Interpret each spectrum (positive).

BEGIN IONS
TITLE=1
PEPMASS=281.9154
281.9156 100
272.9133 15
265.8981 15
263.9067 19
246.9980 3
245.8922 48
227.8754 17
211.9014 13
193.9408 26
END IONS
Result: Reads as inorganic or metal-containing ion. A better scan would help confirm this. Retention time: 0.8 min.

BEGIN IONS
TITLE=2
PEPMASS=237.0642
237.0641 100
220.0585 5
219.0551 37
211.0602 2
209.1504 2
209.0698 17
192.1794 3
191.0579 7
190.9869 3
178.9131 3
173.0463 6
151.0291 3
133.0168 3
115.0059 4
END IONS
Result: Reads as metal adduct ion. Retention time: 0.9 min.

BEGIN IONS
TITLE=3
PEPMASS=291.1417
291.1414 76 C11H24NaO7+ precursor
158.0860 12
157.0832 100 C6H14NaO3+
END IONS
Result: Ion C11H24NaO7+, likely [M+Na]+ of C11H24O7; structure open. This ion alone may not settle the call. Retention time: 0.9 min.

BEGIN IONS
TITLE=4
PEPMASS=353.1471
308.1503 6
307.1462 38 C19H19N2O2+ (loss of CH2O2)
307.1039 9
263.0822 11 C16H11N2O2+ (loss of C4H10O2)
238.0717 7
237.0646 100 C14H9N2O2+
219.0527 43
209.0685 15
207.0514 5
191.0565 15
173.0487 7
END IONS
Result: Best ion formula, uncertain: C20H21N2O4+. Retention time: 0.9 min.

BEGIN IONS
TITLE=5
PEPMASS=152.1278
152.1270 16 C6H18NO3+ precursor
144.0251 10
135.1546 6
135.1005 100 C6H15O3+ (loss of NH3)
133.0073 5
118.0966 8
117.1066 11
117.0894 44 C6H13O2+ (loss of H2O + NH3)
116.9818 10
105.0800 9
END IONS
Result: Ion C6H18NO3+, likely [M+NH4]+ of C6H14O3; structure open. Retention time: 0.9 min.
Possible structures for C6H14O3 [M+NH4]+ (probability): 1,1'-oxydi-2-propanol, CC(O)COCC(C)O, p=0.17; poly(propylene glycol) macromolecule, CC(O)COC(C)CO, p=0.12; 3-(3-hydroxypropoxy)propan-1-ol, OCCCOCCCO, p=0.07; none of these, p=0.64

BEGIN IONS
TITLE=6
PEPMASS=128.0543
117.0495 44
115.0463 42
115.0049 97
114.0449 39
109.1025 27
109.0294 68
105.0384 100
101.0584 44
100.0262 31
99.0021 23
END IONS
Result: Best ion formula, uncertain: C6H10NS+. A better scan would help confirm this. Much of the strong signal is not assigned to this ion. Retention time: 0.9 min.

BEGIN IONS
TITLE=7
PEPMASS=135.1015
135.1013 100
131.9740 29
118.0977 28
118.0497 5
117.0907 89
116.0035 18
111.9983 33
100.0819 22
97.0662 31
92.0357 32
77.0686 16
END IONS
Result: Ion C6H15O3+, likely [M+H]+ of C6H14O3; structure open. Retention time: 1.0 min.

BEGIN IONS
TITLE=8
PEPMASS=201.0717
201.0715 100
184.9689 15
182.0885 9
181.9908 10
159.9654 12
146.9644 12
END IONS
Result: Reads as inorganic or metal-containing ion. A better scan would help confirm this. Retention time: 1.0 min.

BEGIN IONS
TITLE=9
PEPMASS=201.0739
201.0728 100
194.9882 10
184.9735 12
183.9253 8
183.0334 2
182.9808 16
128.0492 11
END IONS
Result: Reads as inorganic or metal-containing ion. A better scan would help confirm this. Retention time: 1.0 min.

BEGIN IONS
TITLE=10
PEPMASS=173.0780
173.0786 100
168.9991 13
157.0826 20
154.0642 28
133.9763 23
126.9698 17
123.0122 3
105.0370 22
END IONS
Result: Best ion formula, uncertain: C6H14NaO4+. This ion alone may not settle the call. Retention time: 1.1 min.

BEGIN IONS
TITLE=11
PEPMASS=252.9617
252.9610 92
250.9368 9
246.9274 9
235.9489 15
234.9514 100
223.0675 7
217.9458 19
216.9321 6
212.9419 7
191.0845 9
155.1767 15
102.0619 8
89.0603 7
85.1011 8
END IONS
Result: Reads as inorganic or metal-containing ion. A better scan would help confirm this. Retention time: 1.1 min.

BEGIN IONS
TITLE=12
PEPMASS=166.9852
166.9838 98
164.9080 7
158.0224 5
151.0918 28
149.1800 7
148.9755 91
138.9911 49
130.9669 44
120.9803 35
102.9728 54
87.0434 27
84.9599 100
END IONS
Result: Reads as inorganic or metal-containing ion. Retention time: 1.1 min.

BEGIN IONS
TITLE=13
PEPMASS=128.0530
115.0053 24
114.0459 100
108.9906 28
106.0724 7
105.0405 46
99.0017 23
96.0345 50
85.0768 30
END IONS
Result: Best ion formula, uncertain: C6H10NS+. A better scan would help confirm this. Much of the strong signal is not assigned to this ion. Retention time: 1.1 min.

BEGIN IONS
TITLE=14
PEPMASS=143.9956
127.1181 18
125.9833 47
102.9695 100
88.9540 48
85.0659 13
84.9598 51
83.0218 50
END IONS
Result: Reads as inorganic or metal-containing ion. Retention time: 1.1 min.

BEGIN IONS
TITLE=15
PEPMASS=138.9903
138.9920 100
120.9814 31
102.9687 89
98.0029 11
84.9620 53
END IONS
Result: Probably not a sample metabolite as such: calcium adduct ion, CaCH7O5+. Retention time: 1.2 min.

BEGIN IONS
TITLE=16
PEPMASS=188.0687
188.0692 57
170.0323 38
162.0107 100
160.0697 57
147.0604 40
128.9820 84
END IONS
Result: Best ion formula, uncertain: C11H10NO2+. A better scan would help confirm this. Much of the strong signal is not assigned to this ion. Retention time: 1.3 min.

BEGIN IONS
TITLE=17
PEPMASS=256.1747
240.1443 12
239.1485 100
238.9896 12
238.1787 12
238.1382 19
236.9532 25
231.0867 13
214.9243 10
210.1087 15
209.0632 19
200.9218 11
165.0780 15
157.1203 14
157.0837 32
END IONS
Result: Composition C10H26NO6+; not identified further. A better scan would help confirm this. Much of the strong signal is not assigned to this ion. Retention time: 1.3 min.

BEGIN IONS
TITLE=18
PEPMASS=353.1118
353.1076 6
337.2363 5
334.1962 5
316.1499 5
309.0962 4
308.1080 16
308.0825 4
307.1663 4
307.1064 100 C18H15N2O3+ (loss of CH2O2)
305.0824 5
263.0732 13 C17H11O3+ (loss of C2H6N2O2)
237.0648 23 C14H9N2O2+
209.0725 7 C13H9N2O+
175.0316 6
END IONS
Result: Best ion formula, uncertain: C19H17N2O5+. A better scan would help confirm this. Retention time: 1.5 min.

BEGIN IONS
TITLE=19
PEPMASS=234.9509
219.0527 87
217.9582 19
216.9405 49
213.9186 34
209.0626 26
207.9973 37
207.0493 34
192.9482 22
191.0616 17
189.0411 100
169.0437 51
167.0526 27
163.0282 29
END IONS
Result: Reads as inorganic or metal-containing ion. A better scan would help confirm this. Retention time: 1.5 min.

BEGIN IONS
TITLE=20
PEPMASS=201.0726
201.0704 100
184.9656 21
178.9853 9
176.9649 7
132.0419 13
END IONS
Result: Reads as inorganic or metal-containing ion. A better scan would help confirm this. Retention time: 1.5 min.

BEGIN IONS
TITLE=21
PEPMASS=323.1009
323.1026 23 C18H15N2O4+ precursor
321.2383 19
295.1089 49 C17H15N2O3+ (loss of CO)
295.0709 15 C16H11N2O4+ (loss of C2H4)
282.8835 27
278.0970 17
277.0945 100 C17H13N2O2+ (loss of CH2O2)
253.0865 14 C16H13O3+ (loss of C2H2N2O)
251.0776 50
233.0737 52 C15H9N2O+ (loss of C3H6O3)
225.0595 27
207.0573 60 C13H7N2O+
205.0401 17
187.0259 15
END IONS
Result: Ion C18H15N2O4+, likely [M+H]+ of C18H14N2O4; structure open. A better scan would help confirm this. Retention time: 1.6 min.
Possible structures for C18H14N2O4 [M+H]+ (probability): CC(C(=O)O)N1C(=O)c2ccccc2N2C(=O)c3ccccc3C21 (in silico), p=0.12; none of these, p=0.88

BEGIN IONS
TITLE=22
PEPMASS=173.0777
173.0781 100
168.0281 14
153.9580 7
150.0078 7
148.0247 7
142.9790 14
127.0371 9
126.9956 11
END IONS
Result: Best ion formula, uncertain: C6H14NaO4+. This ion alone may not settle the call. Retention time: 1.6 min.

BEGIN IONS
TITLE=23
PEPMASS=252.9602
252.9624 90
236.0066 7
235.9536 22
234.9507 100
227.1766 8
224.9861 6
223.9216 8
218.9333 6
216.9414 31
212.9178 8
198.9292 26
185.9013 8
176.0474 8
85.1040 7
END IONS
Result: Reads as inorganic or metal-containing ion. Retention time: 1.6 min.

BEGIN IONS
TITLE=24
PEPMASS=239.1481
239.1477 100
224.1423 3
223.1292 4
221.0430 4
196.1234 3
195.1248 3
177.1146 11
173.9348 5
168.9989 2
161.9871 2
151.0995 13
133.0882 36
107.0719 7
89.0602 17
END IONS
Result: Composition C10H23O6+; not identified further. A better scan would help confirm this. Retention time: 1.7 min.

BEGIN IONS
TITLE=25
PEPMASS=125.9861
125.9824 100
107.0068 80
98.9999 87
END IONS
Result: Reads as inorganic or metal-containing ion. A better scan would help confirm this. Retention time: 1.7 min.

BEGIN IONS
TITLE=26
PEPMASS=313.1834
313.1842 100 C13H29O8+ precursor
305.0970 18
183.0945 15
173.0785 19
163.0937 21
151.0943 16
146.0929 20
145.0874 25 C7H13O3+
133.0859 28 C6H13O3+
121.0876 43 C5H13O3+
119.0715 16 C5H11O3+
111.0403 22
101.0616 38 C5H9O2+
89.0591 46 C4H9O2+
END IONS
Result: Ion C13H29O8+, likely [M+H]+ of C13H28O8; structure open. A better scan would help confirm this. Retention time: 1.8 min.
Possible structures for C13H28O8 [M+H]+ (probability): OCCOCCOCCOCC(O)COCCOCCO (in silico), p=0.09; pentaerythritol ethoxylate (3/4 EO/OH), OCCOCC(COCCO)(COCCO)COCCO, p=0.05; OCCOCCOCCOCCOCC(O)COCCO (in silico), p=0.03; none of these, p=0.83

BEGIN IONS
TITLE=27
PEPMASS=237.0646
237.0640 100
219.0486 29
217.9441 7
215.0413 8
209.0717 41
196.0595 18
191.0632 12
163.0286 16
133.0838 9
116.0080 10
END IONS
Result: Best ion formula, uncertain: C14H9N2O2+. A better scan would help confirm this. Retention time: 1.9 min.

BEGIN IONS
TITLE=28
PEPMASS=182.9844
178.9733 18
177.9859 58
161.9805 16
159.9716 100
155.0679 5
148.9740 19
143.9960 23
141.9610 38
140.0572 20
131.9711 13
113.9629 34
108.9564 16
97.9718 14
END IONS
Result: Reads as inorganic or metal-containing ion. A better scan would help confirm this. Retention time: 1.9 min.

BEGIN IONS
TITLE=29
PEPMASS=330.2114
323.0266 5
314.1942 30
313.1844 100 C13H29O8+ (loss of NH3)
312.9274 8
301.0713 6
251.1477 5 C11H23O6+ (loss of C2H9NO2)
207.1289 5
189.1115 5
165.0552 4 C9H9O3+
163.0971 7 C7H15O4+
151.0961 7 C6H15O4+
145.0836 13
101.0616 4 C5H9O2+
END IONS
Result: Best ion formula, uncertain: C13H32NO8+. This ion alone may not settle the call. Retention time: 1.9 min.

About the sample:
Source: Homo sapiens
Mass spectrometer: maXis
Sample: extract: ethanol-water 1:1; material: facial skin swab; clinical group: healthy; method: C18 reverse phase, ESI positive, maXis
Title: Shiseido skin samples
Keywords: skin, beauty products
